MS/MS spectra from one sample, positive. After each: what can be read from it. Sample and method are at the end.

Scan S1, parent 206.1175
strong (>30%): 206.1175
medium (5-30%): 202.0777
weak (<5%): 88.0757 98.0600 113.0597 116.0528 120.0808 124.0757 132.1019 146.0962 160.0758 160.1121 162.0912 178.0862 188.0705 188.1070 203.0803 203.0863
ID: Tentative composition C12H16NO2+. Retention 1.7 min.

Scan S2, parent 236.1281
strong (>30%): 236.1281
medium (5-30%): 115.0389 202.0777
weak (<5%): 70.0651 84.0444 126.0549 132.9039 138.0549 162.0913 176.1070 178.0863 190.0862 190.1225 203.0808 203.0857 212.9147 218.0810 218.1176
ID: Tentative composition C13H18NO3+. Retention 1.5 min.

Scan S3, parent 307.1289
strong (>30%): 307.1287 [precursor]
medium (5-30%): 59.0604 [C2H7N2+] 202.0777 289.1183 [C15H17N2O4+ (loss of H2O)]
weak (<5%): 82.0652 [C5H8N+] 84.0807 [C5H10N+] 203.0803 245.1284 [C14H17N2O2+ (loss of CH2O3)] 248.9442 261.1232 [C14H17N2O3+ (loss of CH2O2)] 262.1073 [C14H16NO4+ (loss of CH3NO)] 263.1027 [C13H15N2O4+ (loss of C2H4O)] 263.1389 [C14H19N2O3+ (loss of CO2)] 271.1077 [C15H15N2O3+ (loss of 2 H2O)] 279.1339 [C14H19N2O4+ (loss of CO)] 289.0818 289.1544 290.1022 [C15H16NO5+ (loss of NH3)]
ID: C15H19N2O5+; most likely C15H18N2O5 as [M+H]+. No structure assigned. Confidence 0.82. Retention 1.8 min.

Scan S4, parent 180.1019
strong (>30%): 180.1019 [precursor]
medium (5-30%): 134.0964 [C9H12N+ (loss of CH2O2)] 162.0913 [C10H12NO+ (loss of H2O)] 174.9849
weak (<5%): 70.0652 [C4H8N+] 86.0964 105.0334 [C7H5O+ (loss of C3H9NO)] 120.0807 [C8H10N+ (loss of C2H4O2)] 122.0600 [C7H8NO+ (loss of C3H6O)] 135.0806 [C9H11O+ (loss of CH3NO)] 138.0914 [C8H12NO+ (loss of C2H2O)] 148.0757 [C9H10NO+ (loss of CH4O)] 152.0706 [C8H10NO2+ (loss of C2H4)] 152.1071 [C9H14NO+ (loss of CO)] 156.9744 157.9927 162.0551 163.0865
ID: C10H14NO2+; most likely C10H13NO2 as [M+H]+. No structure assigned. Confidence 0.78. Retention 1.5 min.
Possible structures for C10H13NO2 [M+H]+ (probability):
0.07 fusaric acid, CCCCc1ccc(C(=O)O)nc1
0.06 CC(O)=C1CC(=O)C2=C1CCCN2
0.87 none of these

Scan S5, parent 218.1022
strong (>30%): 84.0444 [C4H6NO+] 126.0549 [C6H8NO2+ (loss of C3H8O3)] 138.0549 [C7H8NO2+ (loss of C2H8O3)] 194.9435 218.1022 [precursor]
medium (5-30%): 72.0808 [C4H10N+] 83.0492 [C5H7O+] 98.0600 [C5H8NO+] 99.0440 [C5H7O2+] 111.0440 [C6H7O2+] 113.0596 [C6H9O2+] 140.0705 [C7H10NO2+ (loss of C2H6O3)] 144.0655 [C6H10NO3+ (loss of C3H6O2)] 158.0812 [C7H12NO3+ (loss of C2H4O2)] 168.0655 [C8H10NO3+ (loss of CH6O2)] 176.9329 200.0917 [C9H14NO4+ (loss of H2O)] 202.0777
ID: Ion formula C9H16NO5+; adduct and structure open. May be an in-source fragment. Confidence 1.00. Retention 1.4 min.

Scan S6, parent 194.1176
strong (>30%): 194.1175 [precursor]
medium (5-30%): 142.9782 170.9731
weak (<5%): 58.0652 [C3H8N+] 97.0522 108.0808 [C7H10N+ (loss of C4H6O2)] 121.0885 135.0440 [C8H7O2+ (loss of C3H9N)] 148.0757 [C9H10NO+ (loss of C2H6O)] 150.0914 [C9H12NO+ (loss of C2H4O)] 151.0754 [C9H11O2+ (loss of C2H5N)] 152.0706 [C8H10NO2+ (loss of C3H6)] 152.1151 165.0912 [C10H13O2+ (loss of CH3N)] 166.0862 [C9H12NO2+ (loss of C2H4)] 176.0706 176.1070 [C11H14NO+ (loss of H2O)] 188.9246
ID: Ion formula C11H16NO2+; adduct and structure open. Confidence 0.97. Retention 1.4 min.

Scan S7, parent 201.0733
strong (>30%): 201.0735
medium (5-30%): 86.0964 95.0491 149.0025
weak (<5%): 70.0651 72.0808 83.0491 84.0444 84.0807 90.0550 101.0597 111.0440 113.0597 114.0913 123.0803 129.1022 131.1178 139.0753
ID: Fragments with one fitting formula: 101.0597 C5H9O2+, 90.0550 C3H8NO2+, 84.0444 C4H6NO+, 70.0651 C4H8N+. Retention 1.3 min.

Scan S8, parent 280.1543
strong (>30%): 280.1546 [precursor]
weak (<5%): 72.0809 [C4H10N+] 84.0445 [C4H6NO+] 86.0965 [C5H12N+] 120.0808 [C8H10N+] 162.0914 [C10H12NO+] 200.9187 202.0777 220.1334 [C13H18NO2+ (loss of C2H4O2)] 228.9136 234.1491 [C14H20NO2+ (loss of CH2O2)] 235.1074 256.9083 262.0713 262.1078 262.1188 262.1440 [C15H20NO3+ (loss of H2O)] 263.1033
ID: Tentative composition C15H22NO4+. Confidence 0.90. Retention 1.6 min.

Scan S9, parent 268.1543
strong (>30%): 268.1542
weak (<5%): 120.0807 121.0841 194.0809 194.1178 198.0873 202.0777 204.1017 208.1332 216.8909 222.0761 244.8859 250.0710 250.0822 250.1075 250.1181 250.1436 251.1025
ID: Tentative composition C14H22NO4+. A better scan would help confirm this. Retention 1.6 min.

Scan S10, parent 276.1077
strong (>30%): 138.0549 [C7H8NO2+]
medium (5-30%): 84.0444 [C4H6NO+] 98.0600 [C5H8NO+] 126.0549 [C6H8NO2+] 144.0655 [C6H10NO3+] 168.0655 [C8H10NO3+] 186.0761 [C8H12NO4+ (loss of C3H6O3)] 276.1082 [precursor]
weak (<5%): 96.0444 [C5H6NO+] 97.0284 109.0284 127.0389 202.0777
ID: [M+H-H2O]+ of C11H19NO8, probably N-Acetylmuramic Acid, CC(=O)NC1C(O)OC(CO)C(O)C1OC(C)C(=O)O. Confidence 0.77. Retention 1.7 min.
Possible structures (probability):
0.77 N-Acetylmuramic Acid, CC(=O)NC1C(O)OC(CO)C(O)C1OC(C)C(=O)O as [M+H-H2O]+
0.13 CC(O)=NC1C2OCC(O2)C(O)C1OC(C)C(=O)O as [M+H]+
0.10 none of these

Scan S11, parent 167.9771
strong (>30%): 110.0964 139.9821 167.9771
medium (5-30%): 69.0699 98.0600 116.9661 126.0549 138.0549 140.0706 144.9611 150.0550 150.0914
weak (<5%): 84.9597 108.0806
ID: Mass differences fit CO to 139.9821. Retention 1.6 min.

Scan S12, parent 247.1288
strong (>30%): 72.0808 [C4H10N+ valine immonium] 84.0444 [C4H6NO+] 118.0862 [C5H12NO2+ from *NC(C(=O)O)C(C)C] 184.0968 [C9H14NO3+ (loss of CH5NO2)]
medium (5-30%): 130.0498 [C5H8NO3+ from *C(=O)CCC(N)C(=O)O] 156.1019 [C8H14NO2+ (loss of C2H5NO3)] 202.0777 230.1022 [C10H16NO5+ (loss of NH3)] 247.1288 [precursor]
ID: [M+H]+ of C10H18N2O5, probably gamma-glutamylvaline, CC(C)C(NC(=O)CCC(N)C(=O)O)C(=O)O. Confidence 0.71. Retention 1.5 min.
Possible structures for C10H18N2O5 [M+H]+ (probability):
0.71 gamma-glutamylvaline, CC(C)C(NC(=O)CCC(N)C(=O)O)C(=O)O
0.04 2-amino-5-[[(1S)-1-carboxybutyl]amino]-5-oxopentanoic acid, CCCC(NC(=O)CCC(N)C(=O)O)C(=O)O
0.25 none of these

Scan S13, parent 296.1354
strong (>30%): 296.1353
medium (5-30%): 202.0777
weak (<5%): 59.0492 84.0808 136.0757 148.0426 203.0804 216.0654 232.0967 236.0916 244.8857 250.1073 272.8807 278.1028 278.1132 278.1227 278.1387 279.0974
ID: Fragments with one fitting formula: 136.0757 C8H10NO+, 84.0808 C5H10N+, 59.0492 C3H7O+. Retention 1.4 min.

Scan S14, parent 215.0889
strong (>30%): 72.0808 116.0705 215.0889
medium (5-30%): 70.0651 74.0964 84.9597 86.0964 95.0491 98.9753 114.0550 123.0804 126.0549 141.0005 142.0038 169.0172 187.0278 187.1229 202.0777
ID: Ion formula C8H16NaO5+; adduct and structure open. This ion alone may not settle the call. Retention 1.4 min.

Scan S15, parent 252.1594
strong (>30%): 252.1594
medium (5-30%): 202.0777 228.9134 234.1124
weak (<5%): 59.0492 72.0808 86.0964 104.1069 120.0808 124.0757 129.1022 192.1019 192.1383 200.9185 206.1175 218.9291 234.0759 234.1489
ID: Tentative composition C14H22NO3+. A better scan would help confirm this. Retention 1.4 min.

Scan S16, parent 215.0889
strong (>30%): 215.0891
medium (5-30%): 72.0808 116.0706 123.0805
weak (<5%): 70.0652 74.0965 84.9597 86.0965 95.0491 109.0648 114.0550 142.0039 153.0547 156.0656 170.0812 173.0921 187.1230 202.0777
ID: Fragments with one fitting formula: 173.0921 C7H13N2O3+, 170.0812 C8H12NO3+, 156.0656 C7H10NO3+, 72.0808 C4H10N+, 70.0652 C4H8N+. Retention 1.5 min.

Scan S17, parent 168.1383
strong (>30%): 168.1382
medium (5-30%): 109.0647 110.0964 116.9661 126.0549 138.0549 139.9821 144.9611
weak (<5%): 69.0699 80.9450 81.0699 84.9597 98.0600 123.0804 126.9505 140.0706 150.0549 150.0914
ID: Ion formula C10H18NO+; adduct and structure open. A better scan would help confirm this. Retention 1.5 min.

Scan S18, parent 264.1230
strong (>30%): 264.1231 [precursor]
medium (5-30%): 202.0777 246.1125 [C14H16NO3+ (loss of H2O)]
weak (<5%): 70.0651 [C4H8N+] 84.0444 [C4H6NO+] 86.0964 [C5H12N+] 98.0599 [C5H8NO+] 112.0756 [C6H10NO+] 128.0705 [C6H10NO2+] 178.0861 [C10H12NO2+ (loss of C4H6O2)] 202.1225 [C13H16NO+ (loss of CH2O3)] 203.0803 218.1175 [C13H16NO2+ (loss of CH2O2)] 219.1129 220.1332 [C13H18NO2+ (loss of CO2)] 246.0765 246.1487 247.1079
ID: C14H18NO4+; most likely C14H17NO4 as [M+H]+. No structure assigned. Confidence 0.76. Retention 1.8 min.

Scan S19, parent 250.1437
strong (>30%): 250.1437 [precursor]
medium (5-30%): 188.1263 232.0968 232.1333 [C14H18NO2+ (loss of H2O)]
weak (<5%): 72.0808 [C4H10N+] 84.0444 [C4H6NO+] 126.0549 [C6H8NO2+] 140.0706 [C7H10NO2+] 176.1070 [C11H14NO+ (loss of C3H6O2)] 182.0811 [C9H12NO3+ (loss of C5H8)] 190.1226 [C12H16NO+ (loss of C2H4O2)] 200.0708 202.0777 204.1019 [C12H14NO2+ (loss of C2H6O)] 206.1175 [C12H16NO2+ (loss of C2H4O)] 214.1053 232.1164 233.0921
ID: Tentative composition C14H20NO3+. Confidence 0.63. Retention 1.8 min.

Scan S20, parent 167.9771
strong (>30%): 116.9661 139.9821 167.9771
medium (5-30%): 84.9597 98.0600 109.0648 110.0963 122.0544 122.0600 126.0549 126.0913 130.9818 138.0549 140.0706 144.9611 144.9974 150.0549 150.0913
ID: Reads as inorganic or metal-containing ion. A better scan would help confirm this. Confidence 0.78. Retention 1.3 min.

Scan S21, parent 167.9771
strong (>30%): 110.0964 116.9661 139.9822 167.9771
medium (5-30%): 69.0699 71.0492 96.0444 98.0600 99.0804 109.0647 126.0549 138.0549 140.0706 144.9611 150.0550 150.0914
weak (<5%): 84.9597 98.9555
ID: Mass differences fit CO to 139.9822. Retention 1.5 min.

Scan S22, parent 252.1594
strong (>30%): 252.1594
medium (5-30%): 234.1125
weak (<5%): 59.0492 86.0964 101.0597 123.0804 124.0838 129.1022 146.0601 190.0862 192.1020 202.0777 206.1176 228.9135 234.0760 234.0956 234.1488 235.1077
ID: Tentative composition C14H22NO3+. Retention 1.7 min.

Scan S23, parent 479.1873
strong (>30%): 138.0549 [C7H8NO2+] 168.0655 [C8H10NO3+] 186.0760 [C8H12NO4+] 204.0866 [C8H14NO5+]
medium (5-30%): 126.0549 [C6H8NO2+] 144.0655 [C6H10NO3+] 202.0777
weak (<5%): 84.0444 [C4H6NO+] 96.0443 98.0600 [C5H8NO+] 276.1077
ID: [M+H-H2O]+ of C19H32N2O13; probably (NAG)(NAM)-None, CC(=O)NC1C(OC2C(CO)OC(O)C(NC(C)=O)C2OC(C)C(=O)O)OC(CO)C(O)C1O or a near isomer. Confidence 0.82. Retention 1.8 min.
Possible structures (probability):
0.48 (NAG)(NAM)-None, CC(=O)NC1C(OC2C(CO)OC(O)C(NC(C)=O)C2OC(C)C(=O)O)OC(CO)C(O)C1O as [M+H-H2O]+
0.07 (NAG)(anNAM)-None, CC(=O)NC1C(OC2C3COC(O3)C(NC(C)=O)C2OC(C)C(=O)O)OC(CO)C(O)C1O as [M+H]+
0.07 beta-MurNAc-(1->4)-GlcpNAc, CC(=O)NC1C(O)OC(CO)C(OC2OC(CO)C(O)C(OC(C)C(=O)O)C2NC(C)=O)C1O as [M+H-H2O]+
0.03 CC(=O)NC1C(OC(=O)C(C)OC2C(O)C(CO)OC(O)C2NC(C)=O)OC(CO)C(O)C1O as [M+H-H2O]+
0.35 none of these

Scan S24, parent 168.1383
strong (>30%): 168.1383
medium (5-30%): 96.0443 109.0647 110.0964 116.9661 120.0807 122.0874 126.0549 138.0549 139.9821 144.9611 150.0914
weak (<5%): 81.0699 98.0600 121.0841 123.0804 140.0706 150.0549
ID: C10H18NO+; most likely C10H17NO as [M+H]+. No structure assigned. Retention 1.7 min.

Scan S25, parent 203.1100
strong (>30%): 113.0596 [C6H9O2+ (loss of C4H10S)] 141.0910 [C8H13O2+ (loss of C2H6S)] 203.1099 [precursor]
medium (5-30%): 57.0335 [C3H5O+] 81.0699 [C6H9+] 85.0648 [C5H9O+] 95.0491 [C6H7O+] 95.0855 [C7H11+] 99.0440 [C5H7O2+] 123.0804
weak (<5%): 67.0542 71.0492 83.0491 [C5H7O+] 84.9597 88.0757 105.0698 157.1012 185.0919
ID: C10H19O2S+; most likely C10H19O2S as [M]+. No structure assigned. Confidence 0.86. Retention 1.6 min.

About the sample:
Source given for the study: environmental samples
Study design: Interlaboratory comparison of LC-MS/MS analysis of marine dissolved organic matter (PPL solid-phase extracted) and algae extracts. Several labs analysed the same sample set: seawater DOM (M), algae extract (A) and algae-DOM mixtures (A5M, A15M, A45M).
Method: laboratory 19
Extract: PPL solid-phase extraction
Material: algae extract 45% in marine DOM
Title: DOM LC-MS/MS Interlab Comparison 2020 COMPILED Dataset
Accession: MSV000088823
